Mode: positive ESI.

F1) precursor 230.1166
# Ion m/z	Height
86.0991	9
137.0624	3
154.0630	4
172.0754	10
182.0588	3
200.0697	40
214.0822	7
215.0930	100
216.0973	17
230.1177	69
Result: Tentative composition C14H16NO2+. The call may need more than this one scan. Confidence 0.84. Observed at 0.8 min.
Assigned peaks: 172.0754 = C11H10NO+; 200.0697 = C12H10NO2+; 215.0930 = C13H13NO2+•; 230.1177 = C14H16NO2+ precursor

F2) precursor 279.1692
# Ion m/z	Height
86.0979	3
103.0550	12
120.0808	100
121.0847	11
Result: Tentatively 2-[[(2S)-2-amino-3-phenylpropanoyl]amino]hexanoic acid, CCCCC(NC(=O)C(N)Cc1ccccc1)C(=O)O or a related isomer (C15H22N2O3, [M+H]+). Likely class: Carboxylic acids and derivatives. Confidence 0.52. Observed at 2.8 min.
Assigned peaks: 103.0550 = C8H7+; 120.0808 = C8H10N+

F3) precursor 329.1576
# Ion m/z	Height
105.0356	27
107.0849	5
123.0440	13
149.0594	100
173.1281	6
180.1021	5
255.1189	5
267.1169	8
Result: Small ions: 173.1281 C8H17N2O2+, 123.0440 C7H7O2+, 107.0849 C8H11+. No confident formula. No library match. Observed at 3.4 min.

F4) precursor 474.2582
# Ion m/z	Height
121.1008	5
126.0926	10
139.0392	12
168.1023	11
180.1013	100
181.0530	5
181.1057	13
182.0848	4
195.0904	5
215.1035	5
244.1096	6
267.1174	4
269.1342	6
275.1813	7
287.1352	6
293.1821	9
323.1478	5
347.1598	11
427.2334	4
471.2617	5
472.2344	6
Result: Small ions: 168.1023 C9H14NO2+, 139.0392 C7H7O3+, 121.1008 C9H13+. No confident formula. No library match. Observed at 4.2 min.

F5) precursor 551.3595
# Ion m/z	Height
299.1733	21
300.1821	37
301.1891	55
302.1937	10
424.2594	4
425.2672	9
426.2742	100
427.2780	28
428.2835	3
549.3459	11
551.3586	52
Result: Tentative composition C32H47N4O4+. Confidence 0.50. Observed at 4.6 min.
Assigned peaks: 300.1821 = C18H24N2O2+•; 425.2672 = C27H37O4+; 426.2742 = C25H36N3O3+; 551.3586 = C32H47N4O4+ precursor

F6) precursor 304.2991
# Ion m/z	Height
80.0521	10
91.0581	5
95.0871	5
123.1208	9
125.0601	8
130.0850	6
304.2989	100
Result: Tentative composition C21H38N+. Observed at 7.1 min.

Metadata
Organism or sample type: Homo sapiens
Instrument: maXis
Preparation in this study: Fecal extracts analysed by C18 reversed-phase UHPLC with positive-mode LC-MS/MS on a Bruker maXis Impact.
Run details: time: post supplementation; material: feces; method: C18 RP-UHPLC, positive mode, Bruker maXis Impact; treatment: ketone supplementation with ketogenic diet
Title: OSU - STAK - Human Fecal Samples - Ketone Supplementation
